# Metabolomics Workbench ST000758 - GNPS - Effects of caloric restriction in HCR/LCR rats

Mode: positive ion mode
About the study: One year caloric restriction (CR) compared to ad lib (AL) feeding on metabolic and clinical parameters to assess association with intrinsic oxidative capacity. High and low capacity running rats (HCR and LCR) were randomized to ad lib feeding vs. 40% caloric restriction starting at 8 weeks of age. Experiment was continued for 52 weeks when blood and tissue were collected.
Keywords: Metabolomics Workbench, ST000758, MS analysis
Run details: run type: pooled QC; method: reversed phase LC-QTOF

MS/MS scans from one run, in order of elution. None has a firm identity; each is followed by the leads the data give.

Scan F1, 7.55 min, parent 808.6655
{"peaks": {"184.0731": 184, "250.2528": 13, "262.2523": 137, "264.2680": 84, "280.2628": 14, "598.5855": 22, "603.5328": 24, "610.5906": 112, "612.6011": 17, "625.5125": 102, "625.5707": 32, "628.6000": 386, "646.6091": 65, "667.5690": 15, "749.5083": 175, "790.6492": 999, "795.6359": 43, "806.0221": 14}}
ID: Composition C48H90NO8+; not identified further.

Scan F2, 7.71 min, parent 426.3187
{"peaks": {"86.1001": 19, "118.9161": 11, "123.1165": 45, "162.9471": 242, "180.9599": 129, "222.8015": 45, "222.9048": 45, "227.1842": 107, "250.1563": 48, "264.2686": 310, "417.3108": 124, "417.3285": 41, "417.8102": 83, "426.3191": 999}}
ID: Mass differences fit C6H10O5 to 264.2686. Fragments with one fitting formula: 123.1165 C9H15+. No formula scored well. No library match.

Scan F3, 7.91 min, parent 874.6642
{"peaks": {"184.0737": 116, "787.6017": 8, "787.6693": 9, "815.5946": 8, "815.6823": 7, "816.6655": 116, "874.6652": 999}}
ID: C52H93NO7P+; most likely C52H92NO7P as [M+H]+. No structure assigned. Estimated probability 0.73.
Peaks: 184.0737: C5H15NO4P+ | 787.6017: C48H84O6P+ (loss of C4H9NO) | 815.5946: C49H84O7P+ (loss of C3H9N) | 816.6655: C50H91NO5P+ (loss of C2H2O2) | 874.6652: C52H93NO7P+ precursor

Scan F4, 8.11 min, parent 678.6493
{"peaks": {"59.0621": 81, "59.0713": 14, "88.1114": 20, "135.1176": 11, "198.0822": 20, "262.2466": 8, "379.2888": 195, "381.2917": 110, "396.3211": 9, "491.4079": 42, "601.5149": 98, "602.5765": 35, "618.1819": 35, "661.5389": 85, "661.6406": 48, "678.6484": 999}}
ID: Fragments with one fitting formula: 135.1176 C10H15+, 88.1114 C5H14N+. No formula scored well. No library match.

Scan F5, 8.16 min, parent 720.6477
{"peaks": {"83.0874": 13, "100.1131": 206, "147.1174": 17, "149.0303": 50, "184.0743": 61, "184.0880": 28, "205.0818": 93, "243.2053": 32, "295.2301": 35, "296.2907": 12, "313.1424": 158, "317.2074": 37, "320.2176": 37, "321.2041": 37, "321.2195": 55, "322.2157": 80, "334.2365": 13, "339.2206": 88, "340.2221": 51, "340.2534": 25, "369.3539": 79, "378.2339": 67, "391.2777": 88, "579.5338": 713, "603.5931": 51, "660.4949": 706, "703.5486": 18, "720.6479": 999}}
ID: Tentative composition C45H86NO5+.

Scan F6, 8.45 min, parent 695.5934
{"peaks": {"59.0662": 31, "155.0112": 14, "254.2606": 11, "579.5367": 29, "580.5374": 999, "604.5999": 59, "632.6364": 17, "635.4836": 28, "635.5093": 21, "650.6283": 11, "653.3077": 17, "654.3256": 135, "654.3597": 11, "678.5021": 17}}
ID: Tentative composition C41H79N2O6+. Another ion of the same compound would help confirm this.

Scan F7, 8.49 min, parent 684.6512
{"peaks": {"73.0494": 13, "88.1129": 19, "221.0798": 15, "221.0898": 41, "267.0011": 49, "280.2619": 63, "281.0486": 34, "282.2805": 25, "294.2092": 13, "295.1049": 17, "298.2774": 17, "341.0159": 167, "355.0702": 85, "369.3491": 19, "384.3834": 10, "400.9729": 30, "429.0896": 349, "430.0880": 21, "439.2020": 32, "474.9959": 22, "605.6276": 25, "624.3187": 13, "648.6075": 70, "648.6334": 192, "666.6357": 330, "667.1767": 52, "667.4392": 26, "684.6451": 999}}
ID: Mass differences fit 2 H2O to 648.6334. Fragments with one fitting formula: 88.1129 C5H14N+. No formula scored well. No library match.

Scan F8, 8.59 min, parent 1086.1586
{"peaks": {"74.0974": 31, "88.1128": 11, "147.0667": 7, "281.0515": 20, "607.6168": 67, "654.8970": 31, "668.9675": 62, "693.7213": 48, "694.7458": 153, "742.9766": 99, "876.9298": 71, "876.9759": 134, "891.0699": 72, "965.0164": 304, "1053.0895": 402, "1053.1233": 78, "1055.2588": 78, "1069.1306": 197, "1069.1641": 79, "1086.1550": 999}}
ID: Mass differences fit NH3 to 1069.1306. Fragments with one fitting formula: 74.0974 C4H12N+. No formula scored well. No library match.

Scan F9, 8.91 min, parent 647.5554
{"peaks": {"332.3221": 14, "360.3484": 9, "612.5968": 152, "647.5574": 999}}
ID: Tentative composition C39H76NaO5+.

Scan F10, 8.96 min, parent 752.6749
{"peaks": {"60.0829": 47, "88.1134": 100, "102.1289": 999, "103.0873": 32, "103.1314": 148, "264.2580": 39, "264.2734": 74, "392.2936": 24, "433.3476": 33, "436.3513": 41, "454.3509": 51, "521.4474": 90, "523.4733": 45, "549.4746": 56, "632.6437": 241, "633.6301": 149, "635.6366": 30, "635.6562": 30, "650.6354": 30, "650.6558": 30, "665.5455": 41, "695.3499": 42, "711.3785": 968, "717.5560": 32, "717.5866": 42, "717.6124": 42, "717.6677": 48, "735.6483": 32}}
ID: Tentative composition C46H90NO6+.

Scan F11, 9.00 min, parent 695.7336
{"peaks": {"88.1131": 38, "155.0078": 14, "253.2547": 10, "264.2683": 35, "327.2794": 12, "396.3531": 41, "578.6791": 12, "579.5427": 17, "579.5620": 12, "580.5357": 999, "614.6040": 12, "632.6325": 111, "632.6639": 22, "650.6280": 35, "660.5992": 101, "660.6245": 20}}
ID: Reads as inorganic or metal-containing ion. Estimated probability 0.80.

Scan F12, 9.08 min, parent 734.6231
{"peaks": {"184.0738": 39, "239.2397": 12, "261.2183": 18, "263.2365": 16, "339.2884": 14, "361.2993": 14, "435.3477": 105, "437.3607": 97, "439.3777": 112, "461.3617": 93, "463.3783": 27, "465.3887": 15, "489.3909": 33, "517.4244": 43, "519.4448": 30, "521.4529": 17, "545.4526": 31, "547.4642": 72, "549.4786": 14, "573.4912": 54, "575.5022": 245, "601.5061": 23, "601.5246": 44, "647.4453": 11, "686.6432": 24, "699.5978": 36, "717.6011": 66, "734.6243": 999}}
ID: Mass differences fit NH3 to 717.6011. No formula scored well. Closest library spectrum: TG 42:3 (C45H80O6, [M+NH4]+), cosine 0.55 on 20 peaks; too weak to name it.

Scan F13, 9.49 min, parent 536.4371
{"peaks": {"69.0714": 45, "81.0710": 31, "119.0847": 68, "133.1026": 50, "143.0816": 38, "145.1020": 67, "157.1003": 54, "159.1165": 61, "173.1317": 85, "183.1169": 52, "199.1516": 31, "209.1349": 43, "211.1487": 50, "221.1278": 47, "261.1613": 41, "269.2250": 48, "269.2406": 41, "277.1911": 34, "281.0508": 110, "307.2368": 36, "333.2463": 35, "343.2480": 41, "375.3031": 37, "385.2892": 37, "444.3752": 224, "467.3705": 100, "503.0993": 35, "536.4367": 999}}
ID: Fragments with one fitting formula: 159.1165 C12H15+, 145.1020 C11H13+, 143.0816 C6H11N2O2+. No formula scored well. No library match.

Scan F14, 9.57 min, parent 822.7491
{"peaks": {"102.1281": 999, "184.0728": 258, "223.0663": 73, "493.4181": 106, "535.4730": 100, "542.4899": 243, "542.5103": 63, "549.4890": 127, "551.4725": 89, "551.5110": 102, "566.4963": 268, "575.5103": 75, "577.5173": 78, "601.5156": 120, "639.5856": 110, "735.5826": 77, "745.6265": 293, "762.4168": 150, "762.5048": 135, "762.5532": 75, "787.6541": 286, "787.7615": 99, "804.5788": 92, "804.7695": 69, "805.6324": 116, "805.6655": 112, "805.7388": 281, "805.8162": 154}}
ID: Composition C51H100NO6+; not identified further. This scan alone may not settle the call.

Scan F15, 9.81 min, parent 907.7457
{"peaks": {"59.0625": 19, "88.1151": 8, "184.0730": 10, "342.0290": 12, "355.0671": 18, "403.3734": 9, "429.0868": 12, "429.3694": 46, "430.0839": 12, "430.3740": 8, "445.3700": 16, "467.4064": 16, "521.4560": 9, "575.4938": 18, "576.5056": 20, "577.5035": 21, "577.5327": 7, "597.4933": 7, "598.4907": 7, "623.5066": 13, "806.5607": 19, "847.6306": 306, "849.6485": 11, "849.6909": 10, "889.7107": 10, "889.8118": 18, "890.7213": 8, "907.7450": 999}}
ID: Tentative composition C57H99N2O6+. Another ion of the same compound would help confirm this.

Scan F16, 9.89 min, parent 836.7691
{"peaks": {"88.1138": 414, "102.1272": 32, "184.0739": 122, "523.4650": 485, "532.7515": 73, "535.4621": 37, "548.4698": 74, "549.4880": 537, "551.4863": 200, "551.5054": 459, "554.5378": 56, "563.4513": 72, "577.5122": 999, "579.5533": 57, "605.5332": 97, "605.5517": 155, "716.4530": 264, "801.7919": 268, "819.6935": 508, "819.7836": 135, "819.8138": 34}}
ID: Tentative composition C52H102NO6+. This scan alone may not settle the call.

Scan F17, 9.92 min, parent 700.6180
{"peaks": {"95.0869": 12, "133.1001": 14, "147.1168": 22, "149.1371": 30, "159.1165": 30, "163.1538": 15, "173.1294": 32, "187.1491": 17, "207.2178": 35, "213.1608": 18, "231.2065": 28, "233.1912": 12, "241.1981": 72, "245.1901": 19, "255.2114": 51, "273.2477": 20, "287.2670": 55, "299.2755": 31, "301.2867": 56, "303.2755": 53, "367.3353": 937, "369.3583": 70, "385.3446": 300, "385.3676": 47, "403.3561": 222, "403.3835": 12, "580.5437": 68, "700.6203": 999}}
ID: Tentative composition C45H82NO4+. Estimated probability 0.65.
Candidates for C45H78O4 [M+NH4]+, with the chance of each: CCCCCCCCC1OC1CCCCCCCC(=O)OC1CCC2(C)C3CCC4(C)C(C(C)CCCC(C)C)CCC4C3CC3OC32C1 0.13 | CCCCCCC(O)CC=CCCCCCCCC(=O)OC1CC(O)CC2=CCC3C4CCC(C(C)CCCC(C)C)C4(C)CCC3C21C 0.11 | CCCCCC=CCC=CCCCCCCCC(=O)OC1CCC2(C)C3CCC4(C)C(C(C)CCCC(C)C)CCC4C3CC(O)C2(O)C1 (in silico) 0.05 | CCCCCC=CCC=CCCCCCCCC(=O)OC1CC2C3CCC(C(C)CCCC(C)C)C3(C)CCC2C2(C)CCC(O)CC12O (in silico) 0.03 | something else 0.68
Peaks: 255.2114: C19H27+ | 367.3353: C27H43+ | 385.3446: C27H45O+ | 385.3676: C24H49O3+ | 403.3561: C27H47O2+ | 580.5437: C40H70NO+ (loss of C5H12O3) | 700.6203: C45H82NO4+ precursor

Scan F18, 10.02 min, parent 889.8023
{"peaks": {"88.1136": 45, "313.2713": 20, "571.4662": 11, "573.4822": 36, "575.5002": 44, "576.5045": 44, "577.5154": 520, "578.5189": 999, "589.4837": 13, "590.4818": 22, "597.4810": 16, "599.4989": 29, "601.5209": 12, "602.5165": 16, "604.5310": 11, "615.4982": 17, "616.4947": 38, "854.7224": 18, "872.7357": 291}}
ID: Composition C56H106NO6+; not identified further. The selected precursor is its M+1 isotope peak.

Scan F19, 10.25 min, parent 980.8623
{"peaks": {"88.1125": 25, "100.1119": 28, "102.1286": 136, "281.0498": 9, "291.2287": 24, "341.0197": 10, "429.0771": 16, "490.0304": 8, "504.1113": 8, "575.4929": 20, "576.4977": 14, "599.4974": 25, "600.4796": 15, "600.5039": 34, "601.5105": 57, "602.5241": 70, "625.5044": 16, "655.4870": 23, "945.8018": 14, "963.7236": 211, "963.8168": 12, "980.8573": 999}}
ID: Fragments with one fitting formula: 102.1286 C6H16N+, 100.1119 C6H14N+, 88.1125 C5H14N+. No formula scored well. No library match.
